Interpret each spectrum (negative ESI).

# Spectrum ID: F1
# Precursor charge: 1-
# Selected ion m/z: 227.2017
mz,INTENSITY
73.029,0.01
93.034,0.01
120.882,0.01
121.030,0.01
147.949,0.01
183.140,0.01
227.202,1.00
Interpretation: C14H27O2-; most likely C14H28O2 as [M-H]-. No structure assigned. RT 1418 s. CE 40.

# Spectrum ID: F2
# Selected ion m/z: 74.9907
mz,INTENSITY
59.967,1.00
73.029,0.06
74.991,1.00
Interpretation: C2H3OS-; most likely C2H4OS as [M-H]-. No structure assigned. The spectrum may be mixed. RT 1419 s. CE 40.
Structure candidates for C2H4OS [M-H]-, most likely first: Thioacetic acid, CC(=O)S, p=49%; not listed, p=51%

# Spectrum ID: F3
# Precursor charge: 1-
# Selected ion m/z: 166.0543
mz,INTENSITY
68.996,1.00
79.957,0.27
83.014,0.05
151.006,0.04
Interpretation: Ion formula probably C5H12NO3S-. A better scan would help confirm this. Much of the strong signal is not assigned to this ion. RT 1417 s. CE 40.

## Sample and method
Acquired on: Thermo Q Exactive HF-X Orbitrap
Sample: run type: pooled QC; method: negative ion data-dependent MS/MS; material: Blood (serum); chromatography: HILIC; SeQuant ZIC- pHILIC (150 x 2.1mm,5um)
Study: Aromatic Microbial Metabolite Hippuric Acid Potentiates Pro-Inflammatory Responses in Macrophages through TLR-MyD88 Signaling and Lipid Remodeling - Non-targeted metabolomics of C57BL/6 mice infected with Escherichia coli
